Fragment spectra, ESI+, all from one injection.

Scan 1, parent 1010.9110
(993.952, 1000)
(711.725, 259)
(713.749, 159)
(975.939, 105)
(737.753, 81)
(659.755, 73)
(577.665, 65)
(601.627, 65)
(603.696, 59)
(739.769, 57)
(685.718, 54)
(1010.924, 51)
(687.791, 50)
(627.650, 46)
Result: Best ion formula, uncertain: C65H120NO6+. Much of the strong signal is not assigned to this ion. RT = 29.9 min

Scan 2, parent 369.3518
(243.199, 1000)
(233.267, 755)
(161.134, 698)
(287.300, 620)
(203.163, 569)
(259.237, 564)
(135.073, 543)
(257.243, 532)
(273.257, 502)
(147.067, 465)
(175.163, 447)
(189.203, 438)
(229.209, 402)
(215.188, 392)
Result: Composition C27H45+; not identified further. A better scan would help confirm this. Much of the strong signal is not assigned to this ion. RT = 30.0 min

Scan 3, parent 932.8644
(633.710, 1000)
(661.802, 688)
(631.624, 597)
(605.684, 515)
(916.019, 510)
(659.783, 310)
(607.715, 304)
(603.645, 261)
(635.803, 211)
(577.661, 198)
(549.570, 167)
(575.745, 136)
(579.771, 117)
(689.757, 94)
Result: Best ion formula, uncertain: C59H114NO6+. RT = 30.0 min

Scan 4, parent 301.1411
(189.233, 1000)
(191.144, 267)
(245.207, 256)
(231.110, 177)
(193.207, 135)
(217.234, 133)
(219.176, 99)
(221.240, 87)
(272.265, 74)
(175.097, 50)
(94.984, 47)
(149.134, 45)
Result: Best ion formula, uncertain: C16H22NaO4+. A better scan would help confirm this. Much of the strong signal is not assigned to this ion. RT = 30.0 min

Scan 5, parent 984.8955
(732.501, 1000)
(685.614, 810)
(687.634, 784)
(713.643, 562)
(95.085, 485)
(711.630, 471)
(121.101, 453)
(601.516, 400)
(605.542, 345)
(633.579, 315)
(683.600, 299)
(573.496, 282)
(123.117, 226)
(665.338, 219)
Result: Composition C63H118NO6+; not identified further. RT = 30.0 min

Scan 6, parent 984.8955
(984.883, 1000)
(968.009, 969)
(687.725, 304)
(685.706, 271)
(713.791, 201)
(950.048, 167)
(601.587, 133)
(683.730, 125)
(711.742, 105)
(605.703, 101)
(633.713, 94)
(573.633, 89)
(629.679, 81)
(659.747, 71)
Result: Best ion formula, uncertain: C63H118NO6+. RT = 30.0 min

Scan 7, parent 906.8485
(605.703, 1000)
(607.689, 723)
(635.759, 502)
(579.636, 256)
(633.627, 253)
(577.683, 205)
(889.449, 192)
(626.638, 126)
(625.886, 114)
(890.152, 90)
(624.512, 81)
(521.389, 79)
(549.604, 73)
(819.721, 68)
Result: Best ion formula, uncertain: C57H112NO6+. RT = 30.1 min

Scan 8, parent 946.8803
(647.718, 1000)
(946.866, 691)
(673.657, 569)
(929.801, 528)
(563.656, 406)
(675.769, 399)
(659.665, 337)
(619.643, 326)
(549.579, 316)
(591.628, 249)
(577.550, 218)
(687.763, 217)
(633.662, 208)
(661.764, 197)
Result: Best ion formula, uncertain: C60H116NO6+. RT = 30.1 min

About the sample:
Species: Homo sapiens
Instrument: LTQ Orbitrap Velos
This injection: time: 72 h; material: cultured cells (lipid extract); strain: Huh7 cell line; method: positive ion mode lipidomics, LC-MS/MS; treatment: vehicle (DMSO)
Study: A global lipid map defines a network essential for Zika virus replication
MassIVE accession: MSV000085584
